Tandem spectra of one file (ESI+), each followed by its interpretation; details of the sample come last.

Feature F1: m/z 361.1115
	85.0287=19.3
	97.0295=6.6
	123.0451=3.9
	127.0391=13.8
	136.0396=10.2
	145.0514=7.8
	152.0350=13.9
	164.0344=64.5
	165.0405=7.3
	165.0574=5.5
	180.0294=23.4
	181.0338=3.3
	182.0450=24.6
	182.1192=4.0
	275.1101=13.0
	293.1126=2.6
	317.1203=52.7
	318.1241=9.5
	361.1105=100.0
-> Likely formula C13H22O10 ([M+Na]+, ion C13H22NaO10+). Retention time: 0.7 min.

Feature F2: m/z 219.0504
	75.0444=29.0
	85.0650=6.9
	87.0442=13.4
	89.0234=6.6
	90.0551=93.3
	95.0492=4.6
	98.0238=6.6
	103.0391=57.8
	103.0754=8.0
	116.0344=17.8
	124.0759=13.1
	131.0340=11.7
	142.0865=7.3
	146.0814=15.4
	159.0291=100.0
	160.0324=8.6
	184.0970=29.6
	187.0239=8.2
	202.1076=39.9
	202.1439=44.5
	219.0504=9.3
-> Best ion formula, uncertain: C8H11O7+. This scan alone may not settle the call. Much of the strong signal is not assigned to this ion. Retention time: 0.6 min.

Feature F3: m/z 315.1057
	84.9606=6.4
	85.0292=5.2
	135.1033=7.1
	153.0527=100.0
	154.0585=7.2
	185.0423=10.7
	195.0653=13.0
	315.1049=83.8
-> Likely formula C12H20O8 ([M+Na]+, ion C12H20NaO8+). This scan alone may not settle the call. Confidence 0.71. Retention time: 0.6 min.
Fragment ions: m/z 315.1049 precursor; m/z 195.0653 C10H11O4+; m/z 185.0423 C6H10NaO5+; m/z 153.0527 C6H10NaO3+; m/z 85.0292 C4H5O2+

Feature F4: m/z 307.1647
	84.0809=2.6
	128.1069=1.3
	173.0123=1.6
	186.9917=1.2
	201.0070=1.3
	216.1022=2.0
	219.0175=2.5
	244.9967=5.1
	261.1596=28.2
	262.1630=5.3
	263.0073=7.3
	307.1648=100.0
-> Likely calcium adduct ion: CaC10H27N4O4+. Confidence 0.60. Retention time: 0.7 min.

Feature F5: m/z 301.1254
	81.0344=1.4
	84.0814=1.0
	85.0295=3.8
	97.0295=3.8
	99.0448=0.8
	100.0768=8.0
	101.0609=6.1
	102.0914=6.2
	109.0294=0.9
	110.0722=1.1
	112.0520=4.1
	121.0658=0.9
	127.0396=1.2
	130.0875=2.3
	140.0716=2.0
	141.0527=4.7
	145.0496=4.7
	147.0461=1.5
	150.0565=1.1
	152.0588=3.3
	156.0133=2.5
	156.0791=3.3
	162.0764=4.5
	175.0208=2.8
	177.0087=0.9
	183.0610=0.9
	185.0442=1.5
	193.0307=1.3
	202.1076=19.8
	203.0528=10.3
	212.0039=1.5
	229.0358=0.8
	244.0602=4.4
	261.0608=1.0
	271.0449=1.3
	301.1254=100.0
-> Best ion formula, uncertain: C12H22NaO7+. This ion alone may not settle the call. Retention time: 0.6 min.

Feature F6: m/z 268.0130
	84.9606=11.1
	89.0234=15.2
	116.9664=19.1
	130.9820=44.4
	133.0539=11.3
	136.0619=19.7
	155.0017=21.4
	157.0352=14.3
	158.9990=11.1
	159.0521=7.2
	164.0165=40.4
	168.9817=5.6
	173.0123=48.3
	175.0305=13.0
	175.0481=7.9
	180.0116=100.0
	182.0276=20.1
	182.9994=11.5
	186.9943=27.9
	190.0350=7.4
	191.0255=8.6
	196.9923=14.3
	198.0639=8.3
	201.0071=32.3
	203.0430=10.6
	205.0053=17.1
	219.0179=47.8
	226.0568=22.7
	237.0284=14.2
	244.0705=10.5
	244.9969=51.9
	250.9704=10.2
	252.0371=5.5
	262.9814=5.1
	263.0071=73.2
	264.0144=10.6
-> Fragments with one fitting formula: 89.0234 C3H5O3+. No formula scored well. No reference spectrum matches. Retention time: 0.7 min.

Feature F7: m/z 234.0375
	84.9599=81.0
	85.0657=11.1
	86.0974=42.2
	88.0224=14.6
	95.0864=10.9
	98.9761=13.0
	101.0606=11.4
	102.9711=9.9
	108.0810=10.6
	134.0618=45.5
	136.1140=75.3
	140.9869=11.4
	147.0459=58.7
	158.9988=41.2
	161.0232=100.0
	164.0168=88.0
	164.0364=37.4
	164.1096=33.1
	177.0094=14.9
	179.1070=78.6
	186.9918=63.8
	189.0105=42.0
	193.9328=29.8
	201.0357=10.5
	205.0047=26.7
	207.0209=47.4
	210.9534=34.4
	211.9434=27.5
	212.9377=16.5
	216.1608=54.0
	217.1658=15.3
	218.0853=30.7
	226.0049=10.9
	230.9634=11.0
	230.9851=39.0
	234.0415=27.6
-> Composition C9H9NNaO5+; not identified further. This ion alone may not settle the call. Much of the strong signal is not assigned to this ion. Retention time: 0.7 min.

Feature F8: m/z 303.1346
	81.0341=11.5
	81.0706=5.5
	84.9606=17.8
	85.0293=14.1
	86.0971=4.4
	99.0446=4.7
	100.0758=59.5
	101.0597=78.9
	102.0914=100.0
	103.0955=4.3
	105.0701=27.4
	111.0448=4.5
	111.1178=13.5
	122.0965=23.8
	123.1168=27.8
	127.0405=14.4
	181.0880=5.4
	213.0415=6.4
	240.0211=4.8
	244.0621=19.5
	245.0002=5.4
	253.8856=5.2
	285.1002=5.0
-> Losses from the precursor: C3H9N to 244.0621. Candidate ion formulas, none certain: C16H19N2O4+, score 0.66. Top candidate: [M+H]+ of C16H18N2O4. Assuming C16H19N2O4+: peaks explained: 123.1168 C9H15+, 122.0965 C8H12N+, 111.1178 C8H15+, 111.0448 C6H7O2+, 105.0701 C8H9+, 102.0914 C5H12NO+, 101.0597 C5H9O2+, 100.0758 C5H10NO+, 99.0446 C5H7O2+, 86.0971 C5H12N+, 85.0293 C4H5O2+, 81.0706 C6H9+, 81.0341 C5H5O+. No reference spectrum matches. Retention time: 0.7 min.

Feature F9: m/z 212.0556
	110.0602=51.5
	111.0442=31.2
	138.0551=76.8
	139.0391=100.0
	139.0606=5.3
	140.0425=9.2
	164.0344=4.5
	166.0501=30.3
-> [M+H]+ of C9H9NO5, probably DIMBOA, COc1ccc2c(c1)OC(O)C(=O)N2O. Confidence 0.74. Retention time: 0.6 min.
Fragment ions: m/z 166.0501 C8H8NO3+; m/z 164.0344 C8H6NO3+; m/z 139.0391 C7H7O3+; m/z 138.0551 C7H8NO2+; m/z 111.0442 C6H7O2+; m/z 110.0602 C6H8NO+
Structure candidates for C9H9NO5 [M+H]+, most likely first: DIMBOA, COc1ccc2c(c1)OC(O)C(=O)N2O (0.74); 2,5-dihydroxy-7-methoxy-4H-1,4-benzoxazin-3-one, COc1cc(O)c2c(c1)OC(O)C(=O)N2 (0.03); none of these (0.23)

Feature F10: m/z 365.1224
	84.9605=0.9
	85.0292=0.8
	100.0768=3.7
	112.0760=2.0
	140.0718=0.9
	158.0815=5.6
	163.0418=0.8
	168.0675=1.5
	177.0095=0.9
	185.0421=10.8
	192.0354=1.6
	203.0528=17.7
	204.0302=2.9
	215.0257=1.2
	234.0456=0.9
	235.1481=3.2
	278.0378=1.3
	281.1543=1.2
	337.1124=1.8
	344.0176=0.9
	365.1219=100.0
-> Best ion formula, uncertain: C16H22NaO8+. This scan alone may not settle the call. Confidence 0.80. Retention time: 0.6 min.
Fragment ions: m/z 365.1219 precursor; m/z 203.0528 C6H12NaO6+; m/z 185.0421 C6H10NaO5+; m/z 85.0292 C4H5O2+

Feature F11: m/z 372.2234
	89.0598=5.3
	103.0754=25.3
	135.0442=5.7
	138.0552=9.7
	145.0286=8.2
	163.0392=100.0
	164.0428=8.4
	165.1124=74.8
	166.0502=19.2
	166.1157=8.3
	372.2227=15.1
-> Fragments with one fitting formula: 138.0552 C7H8NO2+, 103.0754 C5H11O2+, 89.0598 C4H9O2+. No formula scored well. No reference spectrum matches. Retention time: 0.6 min.

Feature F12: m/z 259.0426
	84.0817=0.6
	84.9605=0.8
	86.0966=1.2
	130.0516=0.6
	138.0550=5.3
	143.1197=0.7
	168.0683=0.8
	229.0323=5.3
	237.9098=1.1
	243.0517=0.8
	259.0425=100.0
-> Losses from the precursor: CH2O to 229.0323. Fragments with one fitting formula: 138.0550 C7H8NO2+. No formula scored well. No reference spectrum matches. Retention time: 0.6 min.

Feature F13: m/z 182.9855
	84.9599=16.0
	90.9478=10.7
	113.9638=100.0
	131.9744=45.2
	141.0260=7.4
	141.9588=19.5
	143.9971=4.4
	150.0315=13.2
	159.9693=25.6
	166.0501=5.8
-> Likely inorganic or metal-containing ion. Confidence 0.80. Retention time: 0.6 min.

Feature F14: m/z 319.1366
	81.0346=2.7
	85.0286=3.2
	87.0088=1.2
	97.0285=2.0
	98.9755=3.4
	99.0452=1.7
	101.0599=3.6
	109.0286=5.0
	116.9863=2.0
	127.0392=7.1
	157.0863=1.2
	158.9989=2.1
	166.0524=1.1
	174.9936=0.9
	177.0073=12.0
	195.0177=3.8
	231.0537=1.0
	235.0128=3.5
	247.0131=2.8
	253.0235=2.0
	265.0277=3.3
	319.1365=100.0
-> Best ion formula, uncertain: C12H24NaO8+. This scan alone may not settle the call. Retention time: 0.6 min.

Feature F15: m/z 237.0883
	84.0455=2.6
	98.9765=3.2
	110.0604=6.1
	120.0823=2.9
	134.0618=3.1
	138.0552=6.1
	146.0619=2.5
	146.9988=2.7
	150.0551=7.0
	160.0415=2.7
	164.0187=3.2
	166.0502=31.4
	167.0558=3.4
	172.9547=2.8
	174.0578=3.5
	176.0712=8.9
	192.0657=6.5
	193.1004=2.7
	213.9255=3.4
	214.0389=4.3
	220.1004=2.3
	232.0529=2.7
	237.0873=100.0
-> Likely calcium adduct ion: CaC5H17N4O4+. Confidence 0.54. Retention time: 0.6 min.

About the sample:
Organism or sample type: Zea mays
Acquired on: Q-Exactive
Preparation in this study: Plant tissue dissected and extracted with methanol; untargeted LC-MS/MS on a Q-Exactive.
Material: corn plant tissue
Treatment: untreated control
Extract: methanol
Study: Corn-Bacillus Interaction V
Keywords: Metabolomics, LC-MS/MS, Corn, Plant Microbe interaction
